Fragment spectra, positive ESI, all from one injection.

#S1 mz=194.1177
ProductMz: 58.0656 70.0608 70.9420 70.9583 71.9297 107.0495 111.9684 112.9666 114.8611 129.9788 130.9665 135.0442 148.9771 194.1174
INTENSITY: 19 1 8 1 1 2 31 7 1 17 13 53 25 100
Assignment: C11H16NO2+; most likely C11H16NO2 as [M]+. No structure assigned. RT 10.4 min.

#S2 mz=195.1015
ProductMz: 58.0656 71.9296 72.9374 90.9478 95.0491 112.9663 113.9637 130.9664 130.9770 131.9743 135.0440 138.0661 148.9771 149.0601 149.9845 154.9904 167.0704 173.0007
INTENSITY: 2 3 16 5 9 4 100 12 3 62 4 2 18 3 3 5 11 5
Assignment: Tentative composition C11H15O3+. Much of the strong signal is not assigned to this ion. RT 10.5 min.

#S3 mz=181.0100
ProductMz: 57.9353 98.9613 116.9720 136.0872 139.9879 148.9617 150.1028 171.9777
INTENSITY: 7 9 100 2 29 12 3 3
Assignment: Likely inorganic or metal-containing ion. (p = 0.80). RT 11.4 min.

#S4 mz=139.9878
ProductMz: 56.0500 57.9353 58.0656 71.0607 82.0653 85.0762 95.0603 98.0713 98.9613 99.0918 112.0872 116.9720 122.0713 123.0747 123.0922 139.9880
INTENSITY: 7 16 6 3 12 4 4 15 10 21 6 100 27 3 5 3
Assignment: Probably not a sample metabolite as such: nickel adduct ion, NiC4H6N2+. (p = 0.60). RT 13.7 min.

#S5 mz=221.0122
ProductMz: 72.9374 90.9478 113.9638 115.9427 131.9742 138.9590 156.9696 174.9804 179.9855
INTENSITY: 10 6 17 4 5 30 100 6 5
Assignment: Likely inorganic or metal-containing ion. (p = 0.80). RT 10.5 min.

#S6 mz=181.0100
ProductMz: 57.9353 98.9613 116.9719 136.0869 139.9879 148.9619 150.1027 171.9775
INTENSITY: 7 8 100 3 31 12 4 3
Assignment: Likely inorganic or metal-containing ion. (p = 0.80). RT 12.4 min.

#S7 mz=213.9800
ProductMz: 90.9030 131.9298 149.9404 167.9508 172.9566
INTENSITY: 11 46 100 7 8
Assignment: Likely inorganic or metal-containing ion. (p = 0.80). RT 10.4 min.

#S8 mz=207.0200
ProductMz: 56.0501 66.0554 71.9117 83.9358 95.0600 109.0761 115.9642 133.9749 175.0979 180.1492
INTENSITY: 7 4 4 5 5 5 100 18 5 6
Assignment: Likely inorganic or metal-containing ion. (p = 0.80). RT 11.5 min.

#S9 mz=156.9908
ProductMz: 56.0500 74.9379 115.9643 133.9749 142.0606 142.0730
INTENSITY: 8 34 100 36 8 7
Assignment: Likely inorganic or metal-containing ion. (p = 0.80). RT 11.9 min.

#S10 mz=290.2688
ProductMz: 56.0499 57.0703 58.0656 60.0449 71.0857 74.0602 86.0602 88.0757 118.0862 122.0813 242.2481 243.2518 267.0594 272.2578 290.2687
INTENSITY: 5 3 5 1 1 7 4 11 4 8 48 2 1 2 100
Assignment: Tentatively N,N-bis(2-hydroxyethyl)dodecan-1-amine oxide, CCCCCCCCCCCC[N+]([O-])(CCO)CCO or a related isomer (C16H35NO3, [M+H]+). Likely class: Organonitrogen compounds. (p = 0.51). RT 10.3 min.
Structure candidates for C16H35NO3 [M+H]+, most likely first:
  N,N-bis(2-hydroxyethyl)dodecan-1-amine oxide, CCCCCCCCCCCC[N+]([O-])(CCO)CCO 0.41
  something else 0.59
Peaks:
  56.0499: C3H6N+
  57.0703: C4H9+
  58.0656: C3H8N+
  74.0602: C3H8NO+
  86.0602: C4H8NO+
  88.0757: C4H10NO+
  118.0862: C5H12NO2+
  122.0813: C4H12NO3+
  242.2481: C15H32NO+
  290.2687: C16H36NO3+ (precursor)

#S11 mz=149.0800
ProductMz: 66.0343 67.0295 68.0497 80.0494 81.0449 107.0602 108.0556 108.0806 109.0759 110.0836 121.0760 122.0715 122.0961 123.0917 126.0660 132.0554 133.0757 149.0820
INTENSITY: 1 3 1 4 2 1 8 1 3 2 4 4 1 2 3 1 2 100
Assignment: Not annotated. RT 13.8 min.

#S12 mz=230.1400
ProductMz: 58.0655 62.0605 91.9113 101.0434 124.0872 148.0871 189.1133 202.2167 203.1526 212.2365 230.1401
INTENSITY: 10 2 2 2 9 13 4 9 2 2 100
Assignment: Tentative composition C12H16N5+. (p = 0.56). RT 10.4 min.
Peaks:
  58.0655: C3H8N+
  124.0872: C6H10N3+
  148.0871: C8H10N3+
  189.1133: C10H13N4+
  230.1401: C12H16N5+ (precursor)

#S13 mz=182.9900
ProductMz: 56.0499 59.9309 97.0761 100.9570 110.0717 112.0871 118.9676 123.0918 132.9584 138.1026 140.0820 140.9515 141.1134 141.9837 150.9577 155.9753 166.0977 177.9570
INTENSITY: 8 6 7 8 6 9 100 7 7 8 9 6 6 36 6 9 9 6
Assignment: Unknown. RT 13.7 min.

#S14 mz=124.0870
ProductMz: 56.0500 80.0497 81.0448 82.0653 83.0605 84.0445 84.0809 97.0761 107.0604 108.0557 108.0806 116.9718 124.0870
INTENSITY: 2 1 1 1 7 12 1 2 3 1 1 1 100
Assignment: The ion is C6H10N3+. Likely class: Diazines. (p = 0.99). RT 13.8 min.
Peaks:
  56.0500: C3H6N+
  80.0497: C5H6N+
  81.0448: C4H5N2+
  82.0653: C5H8N+
  83.0605: C4H7N2+
  84.0809: C5H10N+
  97.0761: C5H9N2+
  107.0604: C6H7N2+
  108.0557: C5H6N3+
  124.0870: C6H10N3+ (precursor)

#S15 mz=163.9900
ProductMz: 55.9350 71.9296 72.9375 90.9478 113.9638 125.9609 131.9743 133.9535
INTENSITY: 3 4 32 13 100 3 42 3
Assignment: Likely inorganic or metal-containing ion. (p = 0.80). RT 10.3 min.

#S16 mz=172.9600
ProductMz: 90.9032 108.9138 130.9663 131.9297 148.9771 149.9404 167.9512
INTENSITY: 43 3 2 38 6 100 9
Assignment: Likely inorganic or metal-containing ion. (p = 0.80). RT 10.6 min.

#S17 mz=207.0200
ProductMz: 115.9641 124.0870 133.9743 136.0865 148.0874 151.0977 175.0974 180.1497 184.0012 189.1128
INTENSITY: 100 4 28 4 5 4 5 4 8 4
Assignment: Likely inorganic or metal-containing ion. (p = 0.80). RT 12.5 min.

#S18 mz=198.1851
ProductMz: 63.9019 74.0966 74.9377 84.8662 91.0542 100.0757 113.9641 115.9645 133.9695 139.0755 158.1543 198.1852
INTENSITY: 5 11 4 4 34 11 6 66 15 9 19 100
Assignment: Tentative composition C12H24NO+. This spectrum alone may not be enough to confirm it. RT 10.3 min.

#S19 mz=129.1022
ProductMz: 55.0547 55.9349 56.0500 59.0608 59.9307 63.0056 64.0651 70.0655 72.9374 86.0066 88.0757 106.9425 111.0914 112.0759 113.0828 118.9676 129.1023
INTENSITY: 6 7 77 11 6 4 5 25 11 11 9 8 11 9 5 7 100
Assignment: C6H13N2O+; most likely C6H12N2O as [M+H]+. No structure assigned. (p = 0.85). RT 10.7 min.
Peaks:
  55.0547: C4H7+
  56.0500: C3H6N+
  59.0608: C2H7N2+
  70.0655: C4H8N+
  88.0757: C4H10NO+
  111.0914: C6H11N2+
  112.0759: C6H10NO+
  129.1023: C6H13N2O+ (precursor)

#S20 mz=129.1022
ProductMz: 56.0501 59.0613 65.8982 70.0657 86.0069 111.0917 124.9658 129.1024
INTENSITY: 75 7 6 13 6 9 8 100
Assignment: C6H13N2O+; most likely C6H12N2O as [M+H]+. No structure assigned. (p = 0.85). RT 11.2 min.
Peaks:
  56.0501: C3H6N+
  59.0613: C2H7N2+
  70.0657: C4H8N+
  111.0917: C6H11N2+
  129.1024: C6H13N2O+ (precursor)

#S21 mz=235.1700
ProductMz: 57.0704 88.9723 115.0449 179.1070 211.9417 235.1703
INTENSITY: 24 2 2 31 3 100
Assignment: Tentatively 3,5-Ditert-butyl-4-hydroxybenzaldehyde, CC(C)(C)c1cc(C=O)cc(C(C)(C)C)c1O (C15H22O2, [M+H]+). A better scan would help confirm this. (p = 0.60). RT 10.5 min.
Structure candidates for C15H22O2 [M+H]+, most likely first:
  3,5-Ditert-butyl-4-hydroxybenzaldehyde, CC(C)(C)c1cc(C=O)cc(C(C)(C)C)c1O 0.60
  3,5-Di-tert-butylsalicylaldehyde, CC(C)(C)c1cc(C=O)c(O)c(C(C)(C)C)c1 0.16
  3,5-Di-tert-butylbenzoic acid, CC(C)(C)c1cc(C(=O)O)cc(C(C)(C)C)c1 0.03
  something else 0.21
Peaks:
  57.0704: C4H9+
  179.1070: C11H15O2+
  235.1703: C15H23O2+ (precursor)

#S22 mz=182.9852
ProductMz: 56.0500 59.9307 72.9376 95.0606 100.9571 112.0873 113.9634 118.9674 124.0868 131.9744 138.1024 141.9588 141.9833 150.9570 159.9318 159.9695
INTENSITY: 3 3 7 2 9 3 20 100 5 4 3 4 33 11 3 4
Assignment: Likely inorganic or metal-containing ion. (p = 0.80). RT 10.6 min.

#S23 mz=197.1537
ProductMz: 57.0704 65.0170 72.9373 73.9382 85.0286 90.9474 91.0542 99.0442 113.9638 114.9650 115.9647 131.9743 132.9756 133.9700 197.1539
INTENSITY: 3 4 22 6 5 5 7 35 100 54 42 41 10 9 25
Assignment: Likely inorganic or metal-containing ion. (p = 0.80). RT 10.4 min.

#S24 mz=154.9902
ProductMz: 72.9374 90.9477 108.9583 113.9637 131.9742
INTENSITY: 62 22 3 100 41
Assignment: Likely inorganic or metal-containing ion. (p = 0.80). RT 10.5 min.

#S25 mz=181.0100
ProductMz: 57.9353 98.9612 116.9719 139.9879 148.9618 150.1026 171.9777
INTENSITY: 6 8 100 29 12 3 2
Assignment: Likely inorganic or metal-containing ion. (p = 0.80). RT 12.9 min.

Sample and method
Mass spectrometer: Q Exactive
Sample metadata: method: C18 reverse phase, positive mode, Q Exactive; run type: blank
Title: ONR Primary - plasma
Accession: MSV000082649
